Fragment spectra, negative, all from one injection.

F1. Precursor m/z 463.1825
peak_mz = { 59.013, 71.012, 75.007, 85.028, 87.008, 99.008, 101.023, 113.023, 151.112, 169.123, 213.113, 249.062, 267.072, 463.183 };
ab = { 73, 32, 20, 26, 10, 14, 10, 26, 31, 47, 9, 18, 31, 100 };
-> Formula candidates: C21H27N4O8- (score 0.12, explains 87%). Energy setting: 27.5.

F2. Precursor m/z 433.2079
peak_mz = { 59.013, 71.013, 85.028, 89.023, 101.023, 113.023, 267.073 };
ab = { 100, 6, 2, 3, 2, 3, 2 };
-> Composition C20H33O10-; not identified further. Energy setting: 27.5.

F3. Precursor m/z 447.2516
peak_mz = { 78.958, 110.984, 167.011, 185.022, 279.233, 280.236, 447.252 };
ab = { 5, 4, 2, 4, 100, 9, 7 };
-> Tentatively CCCCCC=CCC=CCCCCCCCC(=O)OCC(O)COP(=O)(O)OC or a related isomer (C22H41O7P, [M-H]-). Energy setting: 27.5.
Peak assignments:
279.233 = C18H31O2-
447.252 = C22H40O7P- (precursor)
Chance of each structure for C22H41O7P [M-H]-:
CCCCCC=CCC=CCCCCCCCC(=O)OCC(O)COP(=O)(O)OC: 0.56
CCCCCC=CCC=CCCCCCCCC(=O)OC(CO)COP(=O)(O)OC (in silico): 0.06
other: 0.38

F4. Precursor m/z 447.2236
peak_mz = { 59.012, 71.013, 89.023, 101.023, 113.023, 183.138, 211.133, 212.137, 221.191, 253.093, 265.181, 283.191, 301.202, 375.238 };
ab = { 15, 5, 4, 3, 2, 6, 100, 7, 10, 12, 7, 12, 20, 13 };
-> Ion C21H35O10-, likely [M-H]- of C21H36O10; structure open. Energy setting: 27.5.
Peak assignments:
183.138 = C11H19O2-
211.133 = C12H19O3-
221.191 = C15H25O-
253.093 = C9H17O8-
265.181 = C16H25O3-
283.191 = C16H27O4-
301.202 = C16H29O5-
375.238 = C19H35O7-

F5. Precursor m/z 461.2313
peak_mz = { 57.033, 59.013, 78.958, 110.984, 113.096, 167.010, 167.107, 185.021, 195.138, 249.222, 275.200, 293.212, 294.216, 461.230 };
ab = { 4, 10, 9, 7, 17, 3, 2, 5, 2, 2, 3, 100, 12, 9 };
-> Ion C22H38O8P-, likely [M-H]- of C22H39O8P; structure open. Class: Glycerophospholipids. Energy setting: 27.5.
Peak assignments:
293.212 = C18H29O3-
461.230 = C22H38O8P- (precursor)
Chance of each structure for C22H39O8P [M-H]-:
CCC=CCC1OC1CC=CCCCCCCCC(=O)OCC(O)COP(=O)(O)OC (in silico): 0.15
CCCCCC(=O)C=CC=CCCCCCCCC(=O)OCC(O)COP(=O)(O)OC (in silico): 0.07
other: 0.78

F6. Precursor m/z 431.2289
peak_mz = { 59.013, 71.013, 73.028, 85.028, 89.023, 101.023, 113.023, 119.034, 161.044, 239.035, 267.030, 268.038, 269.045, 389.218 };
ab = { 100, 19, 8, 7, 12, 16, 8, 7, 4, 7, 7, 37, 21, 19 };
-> Ion formula probably C21H35O9-. This spectrum alone may not be enough to confirm it. Energy setting: 27.5.

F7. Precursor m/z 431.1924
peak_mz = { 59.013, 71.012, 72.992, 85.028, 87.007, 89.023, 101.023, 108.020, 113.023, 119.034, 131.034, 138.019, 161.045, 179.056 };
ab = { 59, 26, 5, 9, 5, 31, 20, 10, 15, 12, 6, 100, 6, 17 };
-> Composition C20H31O10-; not identified further. Energy setting: 27.5.

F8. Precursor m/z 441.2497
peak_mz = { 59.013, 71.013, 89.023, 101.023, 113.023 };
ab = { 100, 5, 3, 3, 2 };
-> Formula candidates: C24H33N4O4- (score 0.08, explains 96%). Energy setting: 27.5.

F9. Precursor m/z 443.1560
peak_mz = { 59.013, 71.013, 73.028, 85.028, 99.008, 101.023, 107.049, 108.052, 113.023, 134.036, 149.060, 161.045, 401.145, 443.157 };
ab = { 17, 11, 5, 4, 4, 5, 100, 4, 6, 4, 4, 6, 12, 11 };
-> Ion formula probably C20H27O11-. This spectrum alone may not be enough to confirm it. Energy setting: 27.5.

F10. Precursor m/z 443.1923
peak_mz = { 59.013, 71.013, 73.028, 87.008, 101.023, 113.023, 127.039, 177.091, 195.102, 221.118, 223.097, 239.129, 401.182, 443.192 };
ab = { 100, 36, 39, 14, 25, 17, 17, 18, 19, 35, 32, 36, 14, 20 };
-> Neutral losses: C2H2O to 401.182. Energy setting: 27.5.

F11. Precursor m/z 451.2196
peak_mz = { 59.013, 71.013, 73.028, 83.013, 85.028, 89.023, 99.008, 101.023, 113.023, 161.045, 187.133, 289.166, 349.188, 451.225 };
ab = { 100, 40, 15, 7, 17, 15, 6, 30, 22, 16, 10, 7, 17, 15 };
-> Formula candidates: C21H31N4O7- (score 0.13, explains 95%). Energy setting: 27.5.

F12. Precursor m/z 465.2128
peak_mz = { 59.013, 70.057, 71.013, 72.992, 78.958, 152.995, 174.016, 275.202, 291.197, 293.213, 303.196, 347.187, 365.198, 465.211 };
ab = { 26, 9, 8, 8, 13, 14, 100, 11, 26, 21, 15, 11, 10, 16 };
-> Ion C24H33O9-, likely [M-H]- of C24H34O9; structure open. Energy setting: 27.5.
Peak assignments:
174.016 = C6H6O6-•
275.202 = C18H27O2-
291.197 = C18H27O3-
293.213 = C18H29O3-
303.196 = C19H27O3-
347.187 = C20H27O5-
365.198 = C20H29O6-
465.211 = C24H33O9- (precursor)

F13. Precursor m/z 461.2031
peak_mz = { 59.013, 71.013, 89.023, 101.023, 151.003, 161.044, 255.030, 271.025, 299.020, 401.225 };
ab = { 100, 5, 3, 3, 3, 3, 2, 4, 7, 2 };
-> Ion formula probably C21H33O11-. This spectrum alone may not be enough to confirm it. Energy setting: 27.5.

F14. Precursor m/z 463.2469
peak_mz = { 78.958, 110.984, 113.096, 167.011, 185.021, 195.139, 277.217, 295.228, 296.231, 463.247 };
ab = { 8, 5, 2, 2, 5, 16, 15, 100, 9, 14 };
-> Ion C22H40O8P-, likely [M-H]- of C22H41O8P; structure open. Energy setting: 27.5.
Peak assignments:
185.021 = C4H10O6P-
195.139 = C12H19O2-
277.217 = C18H29O2-
295.228 = C18H31O3-
463.247 = C22H40O8P- (precursor)
Chance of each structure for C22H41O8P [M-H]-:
CCCCCC1OC1CC=CCCCCCCCC(=O)OCC(O)COP(=O)(O)OC (in silico): 0.17
CCCCCC(O)C=CC=CCCCCCCCC(=O)OC(CO)COP(=O)(O)OC (in silico): 0.03
other: 0.80

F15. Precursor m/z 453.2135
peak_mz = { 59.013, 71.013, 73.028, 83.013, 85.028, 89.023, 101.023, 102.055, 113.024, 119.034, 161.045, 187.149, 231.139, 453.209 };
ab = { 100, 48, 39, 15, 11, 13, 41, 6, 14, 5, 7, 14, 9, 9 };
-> Formula candidates: C24H29N4O5- (score 0.09, explains 98%). Energy setting: 27.5.

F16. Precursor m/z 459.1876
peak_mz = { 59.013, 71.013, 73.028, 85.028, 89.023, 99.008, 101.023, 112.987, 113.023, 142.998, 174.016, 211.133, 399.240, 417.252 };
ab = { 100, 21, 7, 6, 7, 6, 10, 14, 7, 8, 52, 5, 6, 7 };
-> Ion C21H31O11-, likely [M-H]- of C21H32O11; structure open. Energy setting: 27.5.

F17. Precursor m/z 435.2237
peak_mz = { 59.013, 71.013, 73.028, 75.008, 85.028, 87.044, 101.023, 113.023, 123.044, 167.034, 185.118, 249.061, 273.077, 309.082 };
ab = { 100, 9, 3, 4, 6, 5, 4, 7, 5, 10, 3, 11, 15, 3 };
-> Ion formula probably C20H35O10-. This spectrum alone may not be enough to confirm it. Energy setting: 27.5.

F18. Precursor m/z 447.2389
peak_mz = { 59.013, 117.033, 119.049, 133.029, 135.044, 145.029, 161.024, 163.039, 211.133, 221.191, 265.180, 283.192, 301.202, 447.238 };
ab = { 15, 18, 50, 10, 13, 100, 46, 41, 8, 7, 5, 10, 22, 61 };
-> Not annotated. Energy setting: 27.5.

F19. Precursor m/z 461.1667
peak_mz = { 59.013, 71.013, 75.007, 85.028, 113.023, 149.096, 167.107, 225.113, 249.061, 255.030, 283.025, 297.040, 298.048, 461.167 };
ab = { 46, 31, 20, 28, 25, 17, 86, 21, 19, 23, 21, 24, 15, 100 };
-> Formula candidates: C21H25N4O8- (score 0.17, explains 100%). Energy setting: 27.5.

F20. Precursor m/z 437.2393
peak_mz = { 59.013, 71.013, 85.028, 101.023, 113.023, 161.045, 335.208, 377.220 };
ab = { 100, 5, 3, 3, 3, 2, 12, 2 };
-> Ion formula probably C20H37O10-. Energy setting: 27.5.

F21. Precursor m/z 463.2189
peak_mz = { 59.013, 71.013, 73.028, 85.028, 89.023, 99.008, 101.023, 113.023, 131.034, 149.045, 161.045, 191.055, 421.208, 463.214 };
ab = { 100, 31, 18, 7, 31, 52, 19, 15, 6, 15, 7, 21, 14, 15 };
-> Ion formula probably C21H35O11-. This spectrum alone may not be enough to confirm it. Energy setting: 27.5.

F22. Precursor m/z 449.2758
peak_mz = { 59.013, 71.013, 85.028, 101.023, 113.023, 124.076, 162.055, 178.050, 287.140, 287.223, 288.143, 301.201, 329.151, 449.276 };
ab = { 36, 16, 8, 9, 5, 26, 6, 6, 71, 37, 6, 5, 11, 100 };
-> Formula candidates: C23H37N4O5- (score 0.10, explains 88%). Neutral losses: C6H10O5 to 287.223. Energy setting: 27.5.

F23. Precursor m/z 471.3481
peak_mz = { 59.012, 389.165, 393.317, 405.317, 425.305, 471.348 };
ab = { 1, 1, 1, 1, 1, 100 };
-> Composition C30H47O4-; not identified further. Energy setting: 27.5.

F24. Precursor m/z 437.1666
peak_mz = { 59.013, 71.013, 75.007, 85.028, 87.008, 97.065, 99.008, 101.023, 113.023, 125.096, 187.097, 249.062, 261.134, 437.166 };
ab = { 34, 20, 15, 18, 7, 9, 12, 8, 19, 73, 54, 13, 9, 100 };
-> Formula candidates: C19H25N4O8- (score 0.10, explains 94%). Neutral losses: C6H8O6 to 261.134. Energy setting: 27.5.

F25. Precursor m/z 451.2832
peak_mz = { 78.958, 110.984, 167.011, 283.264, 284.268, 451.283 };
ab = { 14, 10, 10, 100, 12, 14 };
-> [M-H]- of C22H45O7P; probably CCCCCCCCCCCCCCCCCC(=O)OCC(O)COP(=O)(O)OC or a near isomer. Class: Glycerophospholipids. Energy setting: 27.5.
Peak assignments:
167.011 = C4H8O5P-
283.264 = C18H35O2-
451.283 = C22H44O7P- (precursor)
Chance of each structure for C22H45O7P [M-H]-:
CCCCCCCCCCCCCCCCCC(=O)OCC(O)COP(=O)(O)OC: 0.72
CCCCCCCCCCCCCCCCCC(=O)OC(CO)COP(=O)(O)OC (in silico): 0.03
other: 0.25

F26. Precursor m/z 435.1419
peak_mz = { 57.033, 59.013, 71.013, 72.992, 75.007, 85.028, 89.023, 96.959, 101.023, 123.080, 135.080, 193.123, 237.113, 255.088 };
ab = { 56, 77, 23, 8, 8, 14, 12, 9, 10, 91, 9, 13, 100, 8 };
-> Unassigned. Energy setting: 27.5.

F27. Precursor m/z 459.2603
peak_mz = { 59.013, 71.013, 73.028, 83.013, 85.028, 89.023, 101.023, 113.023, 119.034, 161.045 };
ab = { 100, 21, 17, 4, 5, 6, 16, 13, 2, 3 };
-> Formula candidates: C24H35N4O5- (score 0.09, explains 94%). Energy setting: 27.5.

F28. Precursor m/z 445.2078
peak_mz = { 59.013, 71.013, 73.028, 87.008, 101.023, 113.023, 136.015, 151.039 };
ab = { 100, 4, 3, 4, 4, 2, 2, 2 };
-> Ion formula probably C21H33O10-. This spectrum alone may not be enough to confirm it. Energy setting: 27.5.

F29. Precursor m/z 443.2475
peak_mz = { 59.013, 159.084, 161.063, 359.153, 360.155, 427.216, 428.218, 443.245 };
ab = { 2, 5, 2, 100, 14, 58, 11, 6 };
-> Formula candidates: C23H39O6S- (score 0.19, explains 56%). Energy setting: 27.5.

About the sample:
Source given for the study: Sesbania cannabina
Mass spectrometer: Q Exactive
Project: Reference metabolome of Sesbania cannabina, several tissues, redundant spectra removed
